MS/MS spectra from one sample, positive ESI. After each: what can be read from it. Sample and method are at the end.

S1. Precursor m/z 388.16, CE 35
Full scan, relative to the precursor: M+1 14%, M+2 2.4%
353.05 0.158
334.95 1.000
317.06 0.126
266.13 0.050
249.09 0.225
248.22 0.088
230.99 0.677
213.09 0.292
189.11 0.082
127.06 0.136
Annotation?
Tentative composition C17H26NO9+. This spectrum alone may not be enough to confirm it. Retention 33.7 min.

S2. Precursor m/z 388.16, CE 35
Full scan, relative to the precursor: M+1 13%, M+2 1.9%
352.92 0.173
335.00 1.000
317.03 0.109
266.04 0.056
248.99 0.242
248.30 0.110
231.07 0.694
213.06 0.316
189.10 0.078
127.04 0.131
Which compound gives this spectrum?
Tentative composition C17H26NO9+. This spectrum alone may not be enough to confirm it. Retention 33.8 min.

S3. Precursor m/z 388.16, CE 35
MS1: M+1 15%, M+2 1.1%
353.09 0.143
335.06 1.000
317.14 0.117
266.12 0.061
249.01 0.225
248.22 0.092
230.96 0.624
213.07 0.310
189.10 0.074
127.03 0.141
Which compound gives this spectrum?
Tentative composition C17H26NO9+. This spectrum alone may not be enough to confirm it. Retention 33.8 min.

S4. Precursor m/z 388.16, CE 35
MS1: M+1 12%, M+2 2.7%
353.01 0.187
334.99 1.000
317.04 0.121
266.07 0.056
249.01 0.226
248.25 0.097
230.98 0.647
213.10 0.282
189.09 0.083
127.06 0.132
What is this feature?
Tentative composition C17H26NO9+. This spectrum alone may not be enough to confirm it. Retention 33.8 min.

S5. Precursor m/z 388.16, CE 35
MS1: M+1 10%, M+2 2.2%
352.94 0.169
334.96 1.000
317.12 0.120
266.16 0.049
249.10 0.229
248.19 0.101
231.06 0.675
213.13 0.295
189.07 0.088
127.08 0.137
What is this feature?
Tentative composition C17H26NO9+. This spectrum alone may not be enough to confirm it. Retention 33.8 min.

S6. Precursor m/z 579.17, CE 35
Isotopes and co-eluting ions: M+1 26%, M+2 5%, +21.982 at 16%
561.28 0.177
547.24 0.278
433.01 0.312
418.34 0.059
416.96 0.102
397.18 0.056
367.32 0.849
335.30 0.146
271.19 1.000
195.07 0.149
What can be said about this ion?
Tentative composition C27H31O14+. This spectrum alone may not be enough to confirm it. Retention 34.5 min.

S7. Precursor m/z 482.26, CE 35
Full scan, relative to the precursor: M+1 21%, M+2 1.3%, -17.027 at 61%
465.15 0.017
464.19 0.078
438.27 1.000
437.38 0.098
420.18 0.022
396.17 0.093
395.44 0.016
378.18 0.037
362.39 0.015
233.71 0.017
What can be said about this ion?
Tentative composition C21H40NO11+. This spectrum alone may not be enough to confirm it. Confidence 0.78. Retention 35.5 min.

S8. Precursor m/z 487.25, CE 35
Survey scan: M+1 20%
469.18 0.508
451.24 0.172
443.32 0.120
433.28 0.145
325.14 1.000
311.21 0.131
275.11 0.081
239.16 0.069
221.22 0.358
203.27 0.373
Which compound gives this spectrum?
Tentative composition C24H39O10+. This spectrum alone may not be enough to confirm it. Retention 36.3 min.

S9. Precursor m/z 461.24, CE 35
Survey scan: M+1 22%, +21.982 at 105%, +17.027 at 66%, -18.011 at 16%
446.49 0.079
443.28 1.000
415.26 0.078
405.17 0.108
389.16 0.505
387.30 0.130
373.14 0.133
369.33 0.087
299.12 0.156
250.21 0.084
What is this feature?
Tentative composition C22H37O10+. This spectrum alone may not be enough to confirm it. Retention 37.0 min.

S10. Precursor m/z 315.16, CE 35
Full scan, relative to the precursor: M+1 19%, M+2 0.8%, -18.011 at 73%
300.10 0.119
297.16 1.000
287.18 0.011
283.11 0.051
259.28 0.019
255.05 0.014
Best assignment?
Tentative composition C19H23O4+. This spectrum alone may not be enough to confirm it. Retention 37.7 min.

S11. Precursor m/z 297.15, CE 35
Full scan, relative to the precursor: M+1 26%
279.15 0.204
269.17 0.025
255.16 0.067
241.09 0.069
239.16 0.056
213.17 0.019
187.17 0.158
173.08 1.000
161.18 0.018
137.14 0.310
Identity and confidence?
Tentative composition C19H21O3+. This spectrum alone may not be enough to confirm it. Retention 37.7 min.

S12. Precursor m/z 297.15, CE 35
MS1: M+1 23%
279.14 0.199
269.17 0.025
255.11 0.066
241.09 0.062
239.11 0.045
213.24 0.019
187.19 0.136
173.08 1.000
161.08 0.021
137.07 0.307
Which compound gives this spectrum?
Tentative composition C19H21O3+. This spectrum alone may not be enough to confirm it. Retention 37.8 min.

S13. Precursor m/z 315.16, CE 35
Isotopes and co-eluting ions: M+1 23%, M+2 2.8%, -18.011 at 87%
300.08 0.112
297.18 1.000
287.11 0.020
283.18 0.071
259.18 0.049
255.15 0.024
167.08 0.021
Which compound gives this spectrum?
Tentative composition C19H23O4+. This spectrum alone may not be enough to confirm it. Retention 37.8 min.

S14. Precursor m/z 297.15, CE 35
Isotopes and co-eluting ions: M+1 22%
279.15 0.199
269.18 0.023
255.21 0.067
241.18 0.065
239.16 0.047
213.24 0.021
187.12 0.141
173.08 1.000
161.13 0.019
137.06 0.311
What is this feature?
Tentative composition C19H21O3+. This spectrum alone may not be enough to confirm it. Retention 37.8 min.

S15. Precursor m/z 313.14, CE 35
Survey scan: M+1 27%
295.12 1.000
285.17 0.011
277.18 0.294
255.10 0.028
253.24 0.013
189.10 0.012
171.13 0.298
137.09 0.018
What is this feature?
Tentative composition C19H21O4+. This spectrum alone may not be enough to confirm it. Retention 39.3 min.

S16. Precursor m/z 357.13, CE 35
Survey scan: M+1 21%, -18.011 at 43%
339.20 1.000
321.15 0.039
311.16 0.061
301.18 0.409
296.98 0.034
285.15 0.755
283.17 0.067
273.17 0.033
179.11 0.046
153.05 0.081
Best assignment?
Tentative composition C20H21O6+. This spectrum alone may not be enough to confirm it. Retention 39.4 min.

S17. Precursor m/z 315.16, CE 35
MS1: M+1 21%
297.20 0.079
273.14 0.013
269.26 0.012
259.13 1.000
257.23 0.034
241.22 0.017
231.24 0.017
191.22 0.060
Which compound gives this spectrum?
Tentative composition C19H23O4+. This spectrum alone may not be enough to confirm it. Confidence 0.74. Retention 40.7 min.
Candidates for C19H22O4 [M+H]+, with the chance of each: C=CC(C)(C)c1cc2cc3c(cc2oc1=O)OC(C(C)(C)O)C3 0.36 | C=CC(C)(C)c1cc2ccc3c(c2oc1=O)CC(C(C)(C)O)O3 0.03 | other 0.61

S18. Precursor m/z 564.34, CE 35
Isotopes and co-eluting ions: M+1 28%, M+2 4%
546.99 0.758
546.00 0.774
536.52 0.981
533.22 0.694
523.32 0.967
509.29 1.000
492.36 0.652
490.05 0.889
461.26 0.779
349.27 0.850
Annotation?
Tentative composition C28H46N5O7+. This spectrum alone may not be enough to confirm it. Retention 40.7 min.

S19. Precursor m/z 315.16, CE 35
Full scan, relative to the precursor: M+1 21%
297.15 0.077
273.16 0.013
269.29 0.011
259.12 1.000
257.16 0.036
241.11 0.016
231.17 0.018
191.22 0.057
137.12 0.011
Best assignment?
Tentative composition C19H23O4+. This spectrum alone may not be enough to confirm it. Retention 40.8 min.

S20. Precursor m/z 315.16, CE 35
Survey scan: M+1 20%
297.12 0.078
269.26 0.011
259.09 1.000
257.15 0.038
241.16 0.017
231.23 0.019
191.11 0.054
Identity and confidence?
Tentative composition C19H23O4+. This spectrum alone may not be enough to confirm it. Retention 40.8 min.

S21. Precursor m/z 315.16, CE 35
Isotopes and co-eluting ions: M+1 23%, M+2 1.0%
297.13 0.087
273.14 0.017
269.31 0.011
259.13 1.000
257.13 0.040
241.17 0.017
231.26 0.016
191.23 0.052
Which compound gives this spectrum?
Tentative composition C19H23O4+. This spectrum alone may not be enough to confirm it. Retention 40.8 min.

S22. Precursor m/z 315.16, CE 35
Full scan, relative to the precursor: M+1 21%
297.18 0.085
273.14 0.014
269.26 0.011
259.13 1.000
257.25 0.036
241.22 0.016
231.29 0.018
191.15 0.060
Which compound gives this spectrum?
Tentative composition C19H23O4+. This spectrum alone may not be enough to confirm it. Retention 40.8 min.

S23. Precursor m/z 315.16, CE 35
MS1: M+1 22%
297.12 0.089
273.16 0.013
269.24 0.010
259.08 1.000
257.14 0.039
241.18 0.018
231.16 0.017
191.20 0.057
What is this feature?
Tentative composition C19H23O4+. This spectrum alone may not be enough to confirm it. Retention 40.9 min.

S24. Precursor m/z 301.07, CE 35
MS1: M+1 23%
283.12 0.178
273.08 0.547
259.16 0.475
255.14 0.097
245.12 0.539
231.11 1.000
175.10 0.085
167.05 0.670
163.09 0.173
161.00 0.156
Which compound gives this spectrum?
Tentative composition C16H13O6+. This spectrum alone may not be enough to confirm it. Retention 40.9 min.

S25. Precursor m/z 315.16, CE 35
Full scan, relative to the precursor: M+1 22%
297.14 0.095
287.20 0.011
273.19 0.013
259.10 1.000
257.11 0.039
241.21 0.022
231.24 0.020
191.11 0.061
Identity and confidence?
Tentative composition C19H23O4+. This spectrum alone may not be enough to confirm it. Retention 40.9 min.

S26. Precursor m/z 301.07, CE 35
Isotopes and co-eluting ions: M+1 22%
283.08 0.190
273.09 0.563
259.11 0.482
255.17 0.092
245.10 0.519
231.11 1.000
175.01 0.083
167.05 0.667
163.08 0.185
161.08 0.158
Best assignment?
Tentative composition C16H13O6+. This spectrum alone may not be enough to confirm it. Retention 40.9 min.

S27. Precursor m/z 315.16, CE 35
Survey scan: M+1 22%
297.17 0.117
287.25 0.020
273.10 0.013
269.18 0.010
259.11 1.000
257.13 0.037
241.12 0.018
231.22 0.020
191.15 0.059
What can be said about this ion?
Tentative composition C19H23O4+. This spectrum alone may not be enough to confirm it. Retention 40.9 min.

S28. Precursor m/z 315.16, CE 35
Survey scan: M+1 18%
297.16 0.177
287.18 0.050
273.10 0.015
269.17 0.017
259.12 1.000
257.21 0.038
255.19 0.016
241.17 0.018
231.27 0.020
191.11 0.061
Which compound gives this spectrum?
Tentative composition C19H23O4+. This spectrum alone may not be enough to confirm it. Retention 40.9 min.

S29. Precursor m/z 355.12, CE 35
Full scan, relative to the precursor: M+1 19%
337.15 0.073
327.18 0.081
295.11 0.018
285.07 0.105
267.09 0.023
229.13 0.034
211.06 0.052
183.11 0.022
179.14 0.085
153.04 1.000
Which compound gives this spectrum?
Tentative composition C20H19O6+. This spectrum alone may not be enough to confirm it. Retention 41.1 min.

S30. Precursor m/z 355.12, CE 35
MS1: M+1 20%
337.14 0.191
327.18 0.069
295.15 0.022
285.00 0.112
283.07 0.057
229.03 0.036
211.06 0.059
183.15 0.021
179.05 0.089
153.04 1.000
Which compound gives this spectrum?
Tentative composition C20H19O6+. This spectrum alone may not be enough to confirm it. Retention 41.2 min.

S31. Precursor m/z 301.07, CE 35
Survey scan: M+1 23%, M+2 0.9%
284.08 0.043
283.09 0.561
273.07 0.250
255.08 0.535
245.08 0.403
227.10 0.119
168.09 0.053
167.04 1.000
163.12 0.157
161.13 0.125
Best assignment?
Tentative composition C16H13O6+. This spectrum alone may not be enough to confirm it. Retention 41.2 min.

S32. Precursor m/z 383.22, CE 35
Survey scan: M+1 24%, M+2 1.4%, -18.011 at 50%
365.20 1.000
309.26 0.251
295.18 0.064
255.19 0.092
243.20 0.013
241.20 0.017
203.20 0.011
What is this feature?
Tentative composition C24H31O4+. This spectrum alone may not be enough to confirm it. Retention 41.2 min.

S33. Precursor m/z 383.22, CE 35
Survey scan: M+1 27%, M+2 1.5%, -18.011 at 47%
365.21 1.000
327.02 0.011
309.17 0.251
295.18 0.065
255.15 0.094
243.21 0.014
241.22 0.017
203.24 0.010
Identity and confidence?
Tentative composition C24H31O4+. This spectrum alone may not be enough to confirm it. Confidence 0.52. Retention 41.3 min.

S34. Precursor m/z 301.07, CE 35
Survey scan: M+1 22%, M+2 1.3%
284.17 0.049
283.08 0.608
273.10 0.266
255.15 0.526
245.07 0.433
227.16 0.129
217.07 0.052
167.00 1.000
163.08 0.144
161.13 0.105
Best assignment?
Tentative composition C16H13O6+. This spectrum alone may not be enough to confirm it. Retention 41.3 min.

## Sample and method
Listed for the study as a whole: Glycyrrhiza glabra, Glycyrrhiza pallidiflora, Glycyrrhiza uralensis
Mass spectrometer: LTQ-FT (Thermo Fisher Scientific)
Run details: tissue: leaf; organism: Glycyrrhiza glabra; isolate: KDRI2022_SE34_GG0001
Data set: Comparison of leaf metabolits among Glycyrrhiza species
